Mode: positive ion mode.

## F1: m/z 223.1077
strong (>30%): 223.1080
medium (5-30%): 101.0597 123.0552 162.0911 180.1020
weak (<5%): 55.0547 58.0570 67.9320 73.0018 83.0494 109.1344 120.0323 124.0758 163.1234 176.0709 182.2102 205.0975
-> [M]+ of C11H15N2O3; best candidate, uncertain: 5-(3-carbamoylpyridin-1-ium-1-yl)pentanoic acid, NC(=O)c1ccc[n+](CCCCC(=O)O)c1. Elutes at 109 s.
Peak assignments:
- 55.0547 C4H7+
- 83.0494 C5H7O+
- 101.0597 C5H9O2+
- 123.0552 C6H7N2O+
- 124.0758 C7H10NO+ loss of C4H5NO2
- 162.0911 C10H12NO+ loss of CH3NO2
- 176.0709 C10H10NO2+ loss of CH5NO
- 180.1020 C10H14NO2+ loss of HNCO
- 205.0975 C11H13N2O2+ loss of H2O
- 223.1080 C11H15N2O3+ precursor
Chance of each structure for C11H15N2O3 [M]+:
- 5-(3-carbamoylpyridin-1-ium-1-yl)pentanoic acid, NC(=O)c1ccc[n+](CCCCC(=O)O)c1 (0.69)
- none of these (0.31)

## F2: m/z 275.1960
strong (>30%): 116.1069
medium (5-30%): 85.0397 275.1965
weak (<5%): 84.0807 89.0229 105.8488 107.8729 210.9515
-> Tentative composition C13H27N2O4+. Likely class: Carboxylic acids and derivatives. Elutes at 86 s.
Peak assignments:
- 84.0807 C5H10N+
- 85.0397 C3H5N2O+
- 116.1069 C6H14NO+
- 275.1965 C13H27N2O4+ precursor
Chance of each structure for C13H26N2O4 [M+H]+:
- 3,5-bis(butoxymethyl)-1,3,5-oxadiazinan-4-one, CCCCOCN1COCN(COCCCC)C1=O (0.11)
- CCN(CCO)C(C)C(=O)NC(CC(C)C)C(=O)O (0.04)
- none of these (0.85)

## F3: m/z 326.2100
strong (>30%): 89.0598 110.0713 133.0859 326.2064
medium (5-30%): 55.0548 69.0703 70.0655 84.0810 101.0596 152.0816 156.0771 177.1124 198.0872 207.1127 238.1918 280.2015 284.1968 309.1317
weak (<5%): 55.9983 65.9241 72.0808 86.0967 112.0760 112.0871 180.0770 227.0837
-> Formula candidates: C13H32N3O4S+ (72% of fragment height). Top candidate: [M+H]+ of C13H31N3O4S. Under C13H32N3O4S+: fragments: 238.1918 C13H24N3O+, 177.1124 C8H17O4+, 156.0771 C6H10N3O2+, 152.0816 C7H10N3O+, 133.0859 C6H13O3+, 110.0713 C5H8N3+, 101.0596 C5H9O2+, 89.0598 C4H9O2+, 86.0967 C5H12N+, 84.0810 C5H10N+, 70.0655 C4H8N+, 69.0703 C5H9+, 55.0548 C4H7+. Elutes at 135 s.

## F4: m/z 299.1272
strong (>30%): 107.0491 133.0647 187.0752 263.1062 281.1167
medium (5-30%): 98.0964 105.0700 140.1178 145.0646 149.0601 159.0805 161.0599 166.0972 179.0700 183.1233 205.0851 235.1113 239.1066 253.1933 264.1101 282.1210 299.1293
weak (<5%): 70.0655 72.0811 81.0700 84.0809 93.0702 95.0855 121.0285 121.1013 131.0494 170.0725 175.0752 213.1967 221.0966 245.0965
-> Likely Enterolactone, O=C1OCC(Cc2cccc(O)c2)C1Cc1cccc(O)c1 (C18H18O4, [M+H]+). Likely class: Furanoid lignans. Elutes at 196 s.
Peak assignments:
- 105.0700 C8H9+
- 107.0491 C7H7O+
- 133.0647 C9H9O+
- 145.0646 C10H9O+
- 149.0601 C9H9O2+
- 159.0805 C11H11O+
- 161.0599 C10H9O2+
- 179.0700 C10H11O3+
- 187.0752 C12H11O2+
- 205.0851 C12H13O3+ loss of C6H6O
- 235.1113 C17H15O+ loss of CH2O2 + H2O
- 239.1066 C16H15O2+ loss of C2H4O2
- 245.0965 C18H13O+ loss of 3 H2O
- 263.1062 C18H15O2+ loss of 2 H2O
- 281.1167 C18H17O3+ loss of H2O
- 299.1293 C18H19O4+ precursor
Chance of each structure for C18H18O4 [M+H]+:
- Enterolactone, O=C1OCC(Cc2cccc(O)c2)C1Cc1cccc(O)c1 (0.86)
- none of these (0.14)

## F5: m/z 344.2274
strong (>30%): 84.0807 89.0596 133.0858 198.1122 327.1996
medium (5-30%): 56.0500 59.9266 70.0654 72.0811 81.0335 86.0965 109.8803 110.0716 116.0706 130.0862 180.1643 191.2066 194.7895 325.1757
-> Tentative composition C14H34NO8+. Elutes at 136 s.
Peak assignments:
- 81.0335 C5H5O+
- 89.0596 C4H9O2+
- 133.0858 C6H13O3+

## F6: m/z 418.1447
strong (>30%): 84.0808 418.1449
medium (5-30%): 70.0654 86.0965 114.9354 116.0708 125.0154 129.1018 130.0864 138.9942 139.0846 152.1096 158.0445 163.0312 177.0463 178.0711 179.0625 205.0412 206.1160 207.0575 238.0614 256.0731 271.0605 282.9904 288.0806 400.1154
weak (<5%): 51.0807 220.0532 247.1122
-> Small ions: 130.0864 C6H12NO2+, 116.0708 C5H10NO2+, 86.0965 C5H12N+, 84.0808 C5H10N+, 70.0654 C4H8N+. Possible markers: 86.0965 (leucine or isoleucine immonium), 84.0808 (lysine or pipecolate immonium), 70.0654 (proline immonium). Elutes at 155 s.

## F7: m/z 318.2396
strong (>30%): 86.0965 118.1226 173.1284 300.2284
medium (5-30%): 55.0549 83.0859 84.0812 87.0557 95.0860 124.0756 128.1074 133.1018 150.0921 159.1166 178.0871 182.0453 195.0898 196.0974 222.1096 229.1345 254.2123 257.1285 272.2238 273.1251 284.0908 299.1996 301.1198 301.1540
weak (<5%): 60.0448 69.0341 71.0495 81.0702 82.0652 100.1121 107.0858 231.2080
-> Losses from the precursor: H2O to 300.2284. Small ions: 173.1284 C8H17N2O2+, 128.1074 C7H14NO+, 124.0756 C7H10NO+, 118.1226 C6H16NO+, 95.0860 C7H11+, 87.0557 C3H7N2O+, 86.0965 C5H12N+, 84.0812 C5H10N+, 83.0859 C6H11+, 55.0549 C4H7+. Possible markers: 86.0965 (leucine or isoleucine immonium). Formula candidates: C15H32N3O4+ (54% of fragment height). Elutes at 185 s.

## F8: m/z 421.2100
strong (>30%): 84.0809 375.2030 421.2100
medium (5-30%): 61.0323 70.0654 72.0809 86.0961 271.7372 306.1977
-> Tentative composition C23H30N2NaO4+. Elutes at 143 s.
Peak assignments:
- 70.0654 C4H8N+
- 72.0809 C4H10N+
- 84.0809 C5H10N+
- 86.0961 C5H12N+
- 306.1977 C22H26O+•
- 375.2030 C22H28N2NaO2+ loss of CH2O2
- 421.2100 C23H30N2NaO4+ precursor

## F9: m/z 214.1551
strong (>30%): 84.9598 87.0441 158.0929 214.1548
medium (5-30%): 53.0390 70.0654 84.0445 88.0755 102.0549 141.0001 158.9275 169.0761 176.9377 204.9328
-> Tentative composition C10H20N3O2+. This ion alone may not settle the call. Elutes at 110 s.
Peak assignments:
- 53.0390 C4H5+
- 70.0654 C4H8N+
- 84.0445 C4H6NO+
- 87.0441 C4H7O2+
- 88.0755 C4H10NO+
- 102.0549 C4H8NO2+
- 158.0929 C6H12N3O2+ loss of C4H8
- 214.1548 C10H20N3O2+ precursor

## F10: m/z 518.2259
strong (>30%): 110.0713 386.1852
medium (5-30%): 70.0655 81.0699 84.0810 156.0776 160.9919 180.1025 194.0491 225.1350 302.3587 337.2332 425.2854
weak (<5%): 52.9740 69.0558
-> Losses from the precursor: C5H8O4 to 386.1852. Small ions: 110.0713 C5H8N3+, 84.0810 C5H10N+, 81.0699 C6H9+, 70.0655 C4H8N+. Possible markers: 110.0713 (histidine immonium), 70.0655 (proline immonium). Elutes at 198 s.

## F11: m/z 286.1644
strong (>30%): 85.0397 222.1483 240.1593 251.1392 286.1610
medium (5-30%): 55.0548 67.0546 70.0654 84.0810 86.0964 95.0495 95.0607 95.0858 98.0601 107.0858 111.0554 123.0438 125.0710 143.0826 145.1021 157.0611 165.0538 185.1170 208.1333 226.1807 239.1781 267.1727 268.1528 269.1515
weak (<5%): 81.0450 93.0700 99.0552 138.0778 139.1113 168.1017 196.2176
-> Ion formula C14H24NO5+; adduct and structure open. This scan alone may not settle the call. Elutes at 154 s.

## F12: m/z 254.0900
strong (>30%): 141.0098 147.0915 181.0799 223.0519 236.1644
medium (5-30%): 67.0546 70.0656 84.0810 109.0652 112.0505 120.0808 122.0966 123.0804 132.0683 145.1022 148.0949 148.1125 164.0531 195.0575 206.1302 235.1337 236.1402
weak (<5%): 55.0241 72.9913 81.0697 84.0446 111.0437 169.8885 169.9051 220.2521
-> Small ions: 147.0915 C9H11N2+, 123.0804 C8H11O+, 122.0966 C8H12N+, 120.0808 C8H10N+, 112.0505 C4H6N3O+, 109.0652 C7H9O+, 84.0810 C5H10N+, 70.0656 C4H8N+, 67.0546 C5H7+. Possible markers: 84.0810 (lysine or pipecolate immonium). Elutes at 139 s.

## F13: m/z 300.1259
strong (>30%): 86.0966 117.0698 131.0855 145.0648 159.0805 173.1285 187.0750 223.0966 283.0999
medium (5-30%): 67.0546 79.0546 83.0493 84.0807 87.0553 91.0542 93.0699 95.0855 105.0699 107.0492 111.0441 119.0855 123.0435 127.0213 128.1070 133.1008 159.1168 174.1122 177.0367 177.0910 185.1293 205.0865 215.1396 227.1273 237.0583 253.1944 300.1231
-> Ion formula C14H22NO4S+; adduct and structure open. Elutes at 185 s.
Peak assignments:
- 67.0546 C5H7+
- 79.0546 C6H7+
- 83.0493 C5H7O+
- 91.0542 C7H7+
- 93.0699 C7H9+
- 95.0855 C7H11+
- 105.0699 C8H9+
- 107.0492 C7H7O+
- 111.0441 C6H7O2+
- 117.0698 C9H9+
- 119.0855 C9H11+
- 123.0435 C7H7O2+
- 127.0213 C6H7OS+
- 131.0855 C10H11+
- 133.1008 C10H13+
- 145.0648 C10H9O+
- 159.0805 C11H11O+
- 159.1168 C12H15+
- 174.1122 C8H16NO3+
- 177.0910 C11H13O2+
- 187.0750 C12H11O2+
- 205.0865 C12H13O3+ loss of C2H9NOS
- 223.0966 C12H15O4+ loss of C2H7NS
- 227.1273 C12H19O4+ loss of C2H3NS
- 237.0583 C12H13O3S+ loss of C2H9NO
- 283.0999 C14H19O4S+ loss of NH3
- 300.1231 C14H22NO4S+ precursor

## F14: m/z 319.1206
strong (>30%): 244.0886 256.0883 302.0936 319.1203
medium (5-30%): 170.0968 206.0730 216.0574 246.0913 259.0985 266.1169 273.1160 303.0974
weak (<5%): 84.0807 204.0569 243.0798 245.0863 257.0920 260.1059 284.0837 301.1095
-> Likely metal adduct ion. Elutes at 201 s.

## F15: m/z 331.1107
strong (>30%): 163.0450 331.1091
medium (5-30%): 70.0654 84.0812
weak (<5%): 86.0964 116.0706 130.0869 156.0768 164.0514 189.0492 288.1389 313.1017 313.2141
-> Formula candidates: C17H19N2O3S+ (67% of fragment height). Top candidate: [M+H]+ of C17H18N2O3S. Under C17H19N2O3S+: fragment formulas: 313.1017 C17H17N2O2S+, 84.0812 C5H10N+, 70.0654 C4H8N+. Elutes at 123 s.

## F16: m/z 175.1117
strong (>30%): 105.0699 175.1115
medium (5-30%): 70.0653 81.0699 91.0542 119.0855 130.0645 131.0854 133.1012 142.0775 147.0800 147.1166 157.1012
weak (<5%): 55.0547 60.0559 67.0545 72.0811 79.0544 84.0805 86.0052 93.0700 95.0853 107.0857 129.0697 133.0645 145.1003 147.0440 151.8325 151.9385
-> Losses from the precursor: H2O to 157.1012, CO to 147.1166, C2H4 to 147.0800, C2H2O to 133.1012. Small ions: 157.1012 C12H13+, 147.1166 C11H15+, 133.1012 C10H13+, 131.0854 C10H11+, 130.0645 C9H8N+, 129.0697 C10H9+, 119.0855 C9H11+, 105.0699 C8H9+, 93.0700 C7H9+, 91.0542 C7H7+, 81.0699 C6H9+, 79.0544 C6H7+. Possible markers: 91.0542 (benzyl or tropylium). Elutes at 199 s.

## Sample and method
Organism: Mus musculus
Instrument: Q Exactive
Study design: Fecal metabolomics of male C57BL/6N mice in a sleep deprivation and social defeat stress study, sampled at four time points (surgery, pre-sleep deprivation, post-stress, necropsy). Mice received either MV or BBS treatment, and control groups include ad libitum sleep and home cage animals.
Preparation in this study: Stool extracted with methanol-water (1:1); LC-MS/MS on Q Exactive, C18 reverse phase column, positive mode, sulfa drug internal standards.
Run details: method: C18 reverse phase, positive mode, Q Exactive; time: surgery; extract: methanol-water (1:1); treatment: BBS (control); latitude and longitude as deposited: 42.06 N, 87.67 W; material: stool; strain: C57BL/6N; sleep: ad libitum
Data set: ONR Primary - Stool
Tags: sleep, GNPS, ONR, Stool, Metabolomics
